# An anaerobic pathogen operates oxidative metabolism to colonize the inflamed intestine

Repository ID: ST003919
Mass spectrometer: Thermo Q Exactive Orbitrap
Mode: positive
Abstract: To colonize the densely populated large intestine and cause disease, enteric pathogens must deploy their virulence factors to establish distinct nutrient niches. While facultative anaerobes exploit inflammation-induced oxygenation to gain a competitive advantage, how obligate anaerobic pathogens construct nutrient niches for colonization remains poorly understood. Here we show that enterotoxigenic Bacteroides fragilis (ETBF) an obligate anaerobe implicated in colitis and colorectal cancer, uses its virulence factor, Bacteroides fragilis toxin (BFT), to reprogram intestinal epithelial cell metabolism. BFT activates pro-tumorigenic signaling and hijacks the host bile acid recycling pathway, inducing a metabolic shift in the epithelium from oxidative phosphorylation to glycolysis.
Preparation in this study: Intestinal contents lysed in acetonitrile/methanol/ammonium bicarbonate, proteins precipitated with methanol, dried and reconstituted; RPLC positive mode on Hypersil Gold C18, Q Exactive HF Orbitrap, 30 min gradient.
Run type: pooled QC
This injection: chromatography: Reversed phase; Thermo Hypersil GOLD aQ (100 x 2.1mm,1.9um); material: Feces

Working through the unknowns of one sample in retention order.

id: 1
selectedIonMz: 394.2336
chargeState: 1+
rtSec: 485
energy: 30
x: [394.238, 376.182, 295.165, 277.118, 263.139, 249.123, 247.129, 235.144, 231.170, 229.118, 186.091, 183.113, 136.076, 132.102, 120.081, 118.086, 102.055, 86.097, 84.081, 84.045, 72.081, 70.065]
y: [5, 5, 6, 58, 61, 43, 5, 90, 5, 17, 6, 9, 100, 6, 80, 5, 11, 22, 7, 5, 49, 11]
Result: Tentatively Tyr-Val-Leu, CC(C)CC(NC(=O)C(NC(=O)C(N)Cc1ccc(O)cc1)C(C)C)C(=O)O or a related isomer (C20H31N3O5, [M+H]+).
Peak formulas, by exact mass: 394.238: precursor; 295.165: C15H23N2O4+ (loss of C5H9NO); 277.118: C14H17N2O4+ (loss of C6H15NO); 263.139: C14H19N2O3+ (loss of C6H13NO2); 249.123: C13H17N2O3+ (loss of C7H15NO2); 247.129: C10H19N2O5+ (loss of C10H13N); 235.144: C13H19N2O2+ (loss of C7H13NO3); 231.170: C11H23N2O3+ (loss of C9H9NO2); 229.118: C10H17N2O4+ (loss of C10H15NO); 186.091: C12H12NO+; 183.113: C9H15N2O2+; 136.076: C8H10NO+; 132.102: C6H14NO2+; 120.081: C8H10N+; 118.086: C5H12NO2+; 102.055: C4H8NO2+; 86.097: C5H12N+; 84.081: C5H10N+; 84.045: C4H6NO+; 72.081: C4H10N+; 70.065: C4H8N+

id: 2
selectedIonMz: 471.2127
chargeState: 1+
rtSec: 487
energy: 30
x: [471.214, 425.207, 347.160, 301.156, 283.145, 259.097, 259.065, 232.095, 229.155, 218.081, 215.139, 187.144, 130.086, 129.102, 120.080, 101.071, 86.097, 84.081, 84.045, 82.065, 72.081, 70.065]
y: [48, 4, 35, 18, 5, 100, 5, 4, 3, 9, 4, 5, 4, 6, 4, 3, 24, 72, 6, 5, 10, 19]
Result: Fragments with one fitting formula: 129.102 C6H13N2O+, 86.097 C5H12N+, 84.081 C5H10N+, 84.045 C4H6NO+, 72.081 C4H10N+, 70.065 C4H8N+. Possible markers: 86.097 (leucine or isoleucine immonium), 84.081 (lysine or pipecolate immonium), 70.065 (proline immonium). No formula scored well. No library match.

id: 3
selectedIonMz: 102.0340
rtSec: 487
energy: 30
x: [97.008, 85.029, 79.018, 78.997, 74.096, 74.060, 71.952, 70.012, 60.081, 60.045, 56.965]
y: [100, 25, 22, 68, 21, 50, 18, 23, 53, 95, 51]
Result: No formula scored well. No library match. The spectrum may be mixed.

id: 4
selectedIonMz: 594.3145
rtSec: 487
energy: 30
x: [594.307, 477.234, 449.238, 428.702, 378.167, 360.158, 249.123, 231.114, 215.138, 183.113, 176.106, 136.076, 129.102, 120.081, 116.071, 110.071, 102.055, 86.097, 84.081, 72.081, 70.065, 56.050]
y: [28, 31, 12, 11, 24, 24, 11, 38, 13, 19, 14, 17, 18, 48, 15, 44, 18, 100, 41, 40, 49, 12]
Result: Fragments with one fitting formula: 136.076 C8H10NO+, 129.102 C6H13N2O+, 120.081 C8H10N+, 116.071 C5H10NO2+, 110.071 C5H8N3+, 102.055 C4H8NO2+, 86.097 C5H12N+, 72.081 C4H10N+, 70.065 C4H8N+, 56.050 C3H6N+. Possible markers: 136.076 (tyrosine immonium), 120.081 (phenylalanine immonium), 110.071 (histidine immonium). No formula scored well. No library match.

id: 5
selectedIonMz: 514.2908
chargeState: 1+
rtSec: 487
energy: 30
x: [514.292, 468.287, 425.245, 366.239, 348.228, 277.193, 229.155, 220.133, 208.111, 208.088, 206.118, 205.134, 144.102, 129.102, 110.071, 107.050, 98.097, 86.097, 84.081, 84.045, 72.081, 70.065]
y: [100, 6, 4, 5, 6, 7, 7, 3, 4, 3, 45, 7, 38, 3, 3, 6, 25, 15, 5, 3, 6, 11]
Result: Ranked ion formulas (unconfirmed): C28H40N3O6+ (score 0.69, explains 89%). Top candidate: [M+H]+ of C28H39N3O6. If C28H40N3O6+: peaks explained: 468.287 C27H38N3O4+, 425.245 C25H33N2O4+, 366.239 C19H32N3O4+, 348.228 C19H30N3O3+, 229.155 C11H21N2O3+, 220.133 C13H18NO2+, 208.088 C13H10N3+, 206.118 C12H16NO2+, 205.134 C12H17N2O+, 144.102 C7H14NO2+, 129.102 C6H13N2O+, 110.071 C5H8N3+, 107.050 C7H7O+, 98.097 C6H12N+, 86.097 C5H12N+, 84.081 C5H10N+, 84.045 C4H6NO+, 72.081 C4H10N+, 70.065 C4H8N+. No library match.

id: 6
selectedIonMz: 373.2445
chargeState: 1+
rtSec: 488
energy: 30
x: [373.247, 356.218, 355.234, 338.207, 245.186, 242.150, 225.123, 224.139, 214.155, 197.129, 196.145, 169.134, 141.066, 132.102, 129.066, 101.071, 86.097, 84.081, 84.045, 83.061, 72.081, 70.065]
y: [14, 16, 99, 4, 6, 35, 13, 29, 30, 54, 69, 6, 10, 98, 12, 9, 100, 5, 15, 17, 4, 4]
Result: Tentatively Gln-Leu-Ile, CCC(C)C(NC(=O)C(CC(C)C)NC(=O)C(N)CCC(N)=O)C(=O)O or a related isomer (C17H32N4O5, [M+H]+).
Peak formulas, by exact mass: 373.247: precursor; 356.218: C17H30N3O5+ (loss of NH3); 355.234: C17H31N4O4+ (loss of H2O); 338.207: C17H28N3O4+ (loss of H2O + NH3); 245.186: C12H25N2O3+ (loss of C5H8N2O2); 242.150: C11H20N3O3+ (loss of C6H13NO2); 225.123: C11H17N2O3+ (loss of C6H16N2O2); 224.139: C11H18N3O2+ (loss of C6H15NO3); 214.155: C10H20N3O2+ (loss of C7H13NO3); 197.129: C10H17N2O2+ (loss of C7H16N2O3); 196.145: C10H18N3O+ (loss of C7H15NO4); 169.134: C9H17N2O+; 141.066: C6H9N2O2+; 132.102: C6H14NO2+; 129.066: C5H9N2O2+; 101.071: C4H9N2O+; 86.097: C5H12N+; 84.081: C5H10N+; 84.045: C4H6NO+; 83.061: C4H7N2+
Ranked candidates for C17H32N4O5 [M+H]+: Gln-Ile-Leu, CCC(C)C(NC(=O)C(N)CCC(N)=O)C(=O)NC(CC(C)C)C(=O)O 0.08; Gln-Leu-Ile, CCC(C)C(NC(=O)C(CC(C)C)NC(=O)C(N)CCC(N)=O)C(=O)O 0.05; Gln-Leu-Leu, CC(C)CC(NC(=O)C(CC(C)C)NC(=O)C(N)CCC(N)=O)C(=O)O 0.05; none of these 0.82

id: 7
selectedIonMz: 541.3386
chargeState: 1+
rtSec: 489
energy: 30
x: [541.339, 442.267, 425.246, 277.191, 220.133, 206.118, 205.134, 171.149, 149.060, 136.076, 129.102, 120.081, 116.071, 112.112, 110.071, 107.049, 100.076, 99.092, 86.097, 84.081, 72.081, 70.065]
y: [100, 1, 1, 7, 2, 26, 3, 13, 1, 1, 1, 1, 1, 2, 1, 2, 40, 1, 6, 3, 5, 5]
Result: Ion formula probably C30H45N4O5+.
Peak formulas, by exact mass: 541.339: precursor; 277.191: C16H25N2O2+; 220.133: C13H18NO2+; 206.118: C12H16NO2+; 205.134: C12H17N2O+; 171.149: C9H19N2O+; 112.112: C7H14N+; 107.049: C7H7O+; 100.076: C5H10NO+; 86.097: C5H12N+; 84.081: C5H10N+; 72.081: C4H10N+; 70.065: C4H8N+

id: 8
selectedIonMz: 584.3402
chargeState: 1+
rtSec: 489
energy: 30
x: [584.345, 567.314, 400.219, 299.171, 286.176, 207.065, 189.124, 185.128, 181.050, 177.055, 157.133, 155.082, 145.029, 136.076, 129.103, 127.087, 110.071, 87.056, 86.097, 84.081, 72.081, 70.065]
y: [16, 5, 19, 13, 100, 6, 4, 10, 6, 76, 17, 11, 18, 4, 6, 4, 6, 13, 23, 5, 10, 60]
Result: Fragments with one fitting formula: 157.133 C8H17N2O+, 155.082 C7H11N2O2+, 129.103 C6H13N2O+, 110.071 C5H8N3+, 87.056 C3H7N2O+, 86.097 C5H12N+, 84.081 C5H10N+, 72.081 C4H10N+, 70.065 C4H8N+. Possible markers: 86.097 (leucine or isoleucine immonium), 70.065 (proline immonium). No formula scored well. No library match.

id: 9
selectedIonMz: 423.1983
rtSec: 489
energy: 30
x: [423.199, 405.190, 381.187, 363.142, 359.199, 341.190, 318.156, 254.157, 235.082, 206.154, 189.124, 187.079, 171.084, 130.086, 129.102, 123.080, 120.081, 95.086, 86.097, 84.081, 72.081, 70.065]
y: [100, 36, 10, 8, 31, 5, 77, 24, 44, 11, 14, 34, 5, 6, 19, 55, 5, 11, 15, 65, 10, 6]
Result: Likely formula C18H34N2O5S2 ([M+H]+, ion C18H35N2O5S2+).
Peak formulas, by exact mass: 423.199: precursor; 381.187: C16H33N2O4S2+ (loss of C2H2O); 363.142: C15H27N2O4S2+ (loss of C3H8O); 359.199: C17H31N2O4S+ (loss of CH4OS); 341.190: C17H29N2O3S+ (loss of CH6O2S); 318.156: C15H28NO2S2+ (loss of C3H7NO3); 254.157: C14H24NOS+ (loss of C4H11NO4S); 235.082: C10H19O2S2+ (loss of C8H16N2O3); 206.154: C13H20NO+; 189.124: C8H17N2O3+; 187.079: C9H15O2S+; 171.084: C9H15OS+; 130.086: C6H12NO2+; 129.102: C6H13N2O+; 123.080: C8H11O+; 120.081: C8H10N+; 95.086: C7H11+; 86.097: C5H12N+; 84.081: C5H10N+; 72.081: C4H10N+; 70.065: C4H8N+

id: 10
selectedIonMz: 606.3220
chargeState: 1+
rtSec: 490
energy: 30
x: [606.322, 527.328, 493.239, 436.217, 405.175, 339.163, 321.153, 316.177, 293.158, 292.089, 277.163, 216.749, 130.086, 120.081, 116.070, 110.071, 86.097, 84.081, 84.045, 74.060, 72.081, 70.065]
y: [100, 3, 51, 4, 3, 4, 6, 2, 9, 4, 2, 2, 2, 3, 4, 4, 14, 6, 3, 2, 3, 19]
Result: Fragments with one fitting formula: 120.081 C8H10N+, 116.070 C5H10NO2+, 110.071 C5H8N3+, 86.097 C5H12N+, 84.081 C5H10N+, 84.045 C4H6NO+, 72.081 C4H10N+, 70.065 C4H8N+. Possible markers: 86.097 (leucine or isoleucine immonium), 70.065 (proline immonium). No formula scored well. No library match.

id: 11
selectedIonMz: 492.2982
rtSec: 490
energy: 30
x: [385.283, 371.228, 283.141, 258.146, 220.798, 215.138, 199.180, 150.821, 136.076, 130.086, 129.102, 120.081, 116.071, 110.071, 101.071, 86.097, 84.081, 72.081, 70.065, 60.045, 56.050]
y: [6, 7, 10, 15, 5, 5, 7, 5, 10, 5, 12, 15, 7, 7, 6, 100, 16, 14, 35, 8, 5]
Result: Fragments with one fitting formula: 136.076 C8H10NO+, 130.086 C6H12NO2+, 129.102 C6H13N2O+, 120.081 C8H10N+, 116.071 C5H10NO2+, 110.071 C5H8N3+, 101.071 C4H9N2O+, 86.097 C5H12N+, 84.081 C5H10N+, 72.081 C4H10N+, 70.065 C4H8N+, 60.045 C2H6NO+. Possible markers: 120.081 (phenylalanine immonium), 86.097 (leucine or isoleucine immonium), 84.081 (lysine or pipecolate immonium). No formula scored well. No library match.

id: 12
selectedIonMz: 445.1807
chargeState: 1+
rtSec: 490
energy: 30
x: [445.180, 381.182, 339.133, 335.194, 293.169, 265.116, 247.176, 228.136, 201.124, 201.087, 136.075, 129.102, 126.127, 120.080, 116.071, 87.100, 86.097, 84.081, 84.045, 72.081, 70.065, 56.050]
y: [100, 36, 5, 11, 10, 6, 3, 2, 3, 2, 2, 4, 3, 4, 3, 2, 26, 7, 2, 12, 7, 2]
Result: Likely formula C18H34N2O5S2 ([M+Na]+, ion C18H34N2NaO5S2+). This ion alone may not settle the call.
Peak formulas, by exact mass: 445.180: precursor; 381.182: C17H30N2NaO4S+ (loss of CH4OS); 339.133: C17H25NO2S2+•; 335.194: C16H28N2NaO4+ (loss of C2H6OS2); 293.169: C16H25N2OS+ (loss of C2H9NaO4S); 265.116: C11H18N2NaO4+ (loss of C7H16OS2); 201.124: C9H17N2O3+; 201.087: C8H13N2O4+; 136.075: C8H10NO+; 129.102: C6H13N2O+; 126.127: C8H16N+; 120.080: C8H10N+; 116.071: C5H10NO2+; 86.097: C5H12N+; 84.081: C5H10N+; 84.045: C4H6NO+; 72.081: C4H10N+; 70.065: C4H8N+; 56.050: C3H6N+

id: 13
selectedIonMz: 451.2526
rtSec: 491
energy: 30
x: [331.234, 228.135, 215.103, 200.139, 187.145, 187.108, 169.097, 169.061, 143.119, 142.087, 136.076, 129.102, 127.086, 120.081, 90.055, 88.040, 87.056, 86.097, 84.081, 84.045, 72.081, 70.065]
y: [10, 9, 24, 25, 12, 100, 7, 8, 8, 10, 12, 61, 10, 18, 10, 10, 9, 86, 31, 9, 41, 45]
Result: Fragments with one fitting formula: 169.097 C8H13N2O2+, 169.061 C7H9N2O3+, 142.087 C7H12NO2+, 136.076 C8H10NO+, 129.102 C6H13N2O+, 127.086 C6H11N2O+, 120.081 C8H10N+, 90.055 C3H8NO2+, 88.040 C3H6NO2+, 87.056 C3H7N2O+, 86.097 C5H12N+, 84.081 C5H10N+, 84.045 C4H6NO+, 72.081 C4H10N+, 70.065 C4H8N+. Possible markers: 120.081 (phenylalanine immonium), 86.097 (leucine or isoleucine immonium), 84.081 (lysine or pipecolate immonium). Ranked ion formulas (unconfirmed): C17H35N6O8+ (score 0.28, explains 100%). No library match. The spectrum may be mixed.

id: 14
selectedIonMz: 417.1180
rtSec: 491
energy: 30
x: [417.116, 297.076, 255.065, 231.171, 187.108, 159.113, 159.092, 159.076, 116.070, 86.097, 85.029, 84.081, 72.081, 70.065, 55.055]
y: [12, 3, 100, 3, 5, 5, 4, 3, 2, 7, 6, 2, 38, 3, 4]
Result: [M+H]+ of C21H20O9; probably Daidzin, O=c1c(-c2ccc(O)cc2)coc2cc(OC3OC(CO)C(O)C(O)C3O)ccc12 or a near isomer. The spectrum may be mixed.
Peak formulas, by exact mass: 417.116: precursor; 255.065: C15H11O4+ (loss of C6H10O5); 85.029: C4H5O2+
Ranked candidates for C21H20O9 [M+H]+: Daidzin, O=c1c(-c2ccc(O)cc2)coc2cc(OC3OC(CO)C(O)C(O)C3O)ccc12 0.83; none of these 0.17

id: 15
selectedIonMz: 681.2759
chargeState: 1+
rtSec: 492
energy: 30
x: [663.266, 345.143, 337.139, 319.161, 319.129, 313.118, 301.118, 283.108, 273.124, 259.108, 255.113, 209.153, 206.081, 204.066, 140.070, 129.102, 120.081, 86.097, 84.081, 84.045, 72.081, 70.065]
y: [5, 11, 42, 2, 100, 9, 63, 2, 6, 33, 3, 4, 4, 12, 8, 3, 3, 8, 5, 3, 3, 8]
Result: Fragments with one fitting formula: 140.070 C7H10NO2+, 86.097 C5H12N+, 70.065 C4H8N+. Ranked ion formulas (unconfirmed): C25H51N2O15P2+ (score 0.15, explains 100%). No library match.

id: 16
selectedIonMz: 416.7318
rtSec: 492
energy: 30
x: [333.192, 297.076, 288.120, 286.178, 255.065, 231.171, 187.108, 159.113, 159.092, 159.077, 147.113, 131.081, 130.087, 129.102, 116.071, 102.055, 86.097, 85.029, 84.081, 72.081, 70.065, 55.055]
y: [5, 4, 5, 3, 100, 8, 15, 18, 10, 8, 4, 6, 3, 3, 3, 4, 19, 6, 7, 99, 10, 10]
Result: Fragments with one fitting formula: 159.113 C7H15N2O2+, 159.092 C10H11N2+, 159.077 C6H11N2O3+, 131.081 C5H11N2O2+, 86.097 C5H12N+, 85.029 C4H5O2+, 84.081 C5H10N+, 72.081 C4H10N+, 70.065 C4H8N+, 55.055 C4H7+. Possible markers: 86.097 (leucine or isoleucine immonium). No formula scored well. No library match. The spectrum may be mixed.

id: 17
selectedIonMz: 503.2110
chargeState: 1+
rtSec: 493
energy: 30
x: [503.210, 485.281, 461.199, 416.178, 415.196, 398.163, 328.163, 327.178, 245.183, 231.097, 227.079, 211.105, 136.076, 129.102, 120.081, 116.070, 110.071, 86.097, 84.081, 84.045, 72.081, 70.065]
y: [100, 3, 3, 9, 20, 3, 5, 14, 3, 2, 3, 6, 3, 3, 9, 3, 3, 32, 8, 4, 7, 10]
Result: Likely formula C22H32N4O8 ([M+Na]+, ion C22H32N4NaO8+). This ion alone may not settle the call.
Peak formulas, by exact mass: 503.210: precursor; 416.178: C19H27N3NaO6+ (loss of C3H5NO2); 415.196: C19H28N4NaO5+ (loss of C3H4O3); 328.163: C16H23N3NaO3+ (loss of C6H9NO5); 231.097: C9H15N2O5+; 211.105: C8H16N2NaO3+; 136.076: C8H10NO+; 129.102: C6H13N2O+; 120.081: C8H10N+; 116.070: C5H10NO2+; 110.071: C5H8N3+; 86.097: C5H12N+; 84.081: C5H10N+; 84.045: C4H6NO+; 72.081: C4H10N+; 70.065: C4H8N+

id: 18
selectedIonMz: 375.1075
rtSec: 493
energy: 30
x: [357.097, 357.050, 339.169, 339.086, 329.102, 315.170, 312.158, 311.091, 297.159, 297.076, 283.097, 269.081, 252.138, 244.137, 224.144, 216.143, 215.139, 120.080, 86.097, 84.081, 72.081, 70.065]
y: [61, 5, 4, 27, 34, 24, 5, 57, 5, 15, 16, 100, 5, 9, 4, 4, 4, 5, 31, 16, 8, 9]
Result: Mass differences fit H2O to 357.097, 2 H2O to 339.086, CH2O2 to 329.102, CH2O2 + H2O to 311.091. Fragments with one fitting formula: 86.097 C5H12N+, 84.081 C5H10N+, 72.081 C4H10N+, 70.065 C4H8N+. Possible markers: 86.097 (leucine or isoleucine immonium), 84.081 (lysine or pipecolate immonium). No formula scored well. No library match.

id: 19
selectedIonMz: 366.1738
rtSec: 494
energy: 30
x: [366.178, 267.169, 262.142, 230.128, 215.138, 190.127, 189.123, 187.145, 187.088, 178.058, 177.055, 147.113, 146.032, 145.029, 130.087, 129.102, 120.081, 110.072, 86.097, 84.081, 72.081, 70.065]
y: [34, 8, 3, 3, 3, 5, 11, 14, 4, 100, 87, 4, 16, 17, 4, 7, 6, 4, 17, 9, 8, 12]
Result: Likely formula C18H24N2O6 ([M+H]+, ion C18H25N2O6+). Class: Cinnamic acids and derivatives. The selected precursor is its M+1 isotope peak.

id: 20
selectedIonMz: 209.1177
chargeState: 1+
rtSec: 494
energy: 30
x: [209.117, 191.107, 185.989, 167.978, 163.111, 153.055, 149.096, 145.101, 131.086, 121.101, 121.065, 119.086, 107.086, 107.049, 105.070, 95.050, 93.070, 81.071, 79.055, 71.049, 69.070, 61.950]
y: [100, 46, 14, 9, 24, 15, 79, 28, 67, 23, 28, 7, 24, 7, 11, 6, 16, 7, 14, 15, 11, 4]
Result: Tentatively 12-hydroxyjasmonic acid, O=C(O)CC1CCC(=O)C1CC=CCCO or a related isomer (C12H18O4, [M+H-H2O]+).
Peak formulas, by exact mass: 209.117: precursor; 191.107: C12H15O2+ (loss of H2O); 163.111: C11H15O+ (loss of CH2O2); 153.055: C8H9O3+ (loss of C4H8); 149.096: C10H13O+ (loss of C2H4O2); 145.101: C11H13+ (loss of CH2O2 + H2O); 131.086: C10H11+ (loss of C2H6O3); 121.101: C9H13+ (loss of C3H4O3); 121.065: C8H9O+ (loss of C4H8O2); 119.086: C9H11+ (loss of C3H6O3); 107.086: C8H11+ (loss of C4H6O3); 107.049: C7H7O+ (loss of C5H10O2); 105.070: C8H9+ (loss of C4H8O3); 95.050: C6H7O+ (loss of C6H10O2); 93.070: C7H9+ (loss of C5H8O3); 81.071: C6H9+ (loss of C6H8O3); 79.055: C6H7+ (loss of C6H10O3); 71.049: C4H7O+ (loss of C8H10O2); 69.070: C5H9+ (loss of C7H8O3)
Ranked candidates for C12H18O4 [M+H-H2O]+: 12-hydroxyjasmonic acid, O=C(O)CC1CCC(=O)C1CC=CCCO 0.11; 4'-hydroxyjasmonic acid, CC(O)C=CCC1C(=O)CCC1CC(=O)O 0.06; none of these 0.83

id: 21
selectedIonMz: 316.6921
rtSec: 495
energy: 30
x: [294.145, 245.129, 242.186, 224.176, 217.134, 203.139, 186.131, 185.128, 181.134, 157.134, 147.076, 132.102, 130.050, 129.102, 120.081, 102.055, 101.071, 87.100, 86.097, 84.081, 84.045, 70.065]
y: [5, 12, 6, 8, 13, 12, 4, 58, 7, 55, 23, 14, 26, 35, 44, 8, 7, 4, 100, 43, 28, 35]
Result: Fragments with one fitting formula: 102.055 C4H8NO2+, 101.071 C4H9N2O+, 86.097 C5H12N+, 84.081 C5H10N+, 84.045 C4H6NO+, 70.065 C4H8N+. Possible markers: 86.097 (leucine or isoleucine immonium), 84.081 (lysine or pipecolate immonium), 84.045 (glutamate or glutamine fragment). No formula scored well. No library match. The spectrum may be mixed.

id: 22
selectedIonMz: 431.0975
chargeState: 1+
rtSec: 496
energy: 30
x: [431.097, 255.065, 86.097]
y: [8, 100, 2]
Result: Likely formula C21H18O10 ([M+H]+, ion C21H19O10+).
Peak formulas, by exact mass: 431.097: precursor; 255.065: C15H11O4+ (loss of C6H8O6)
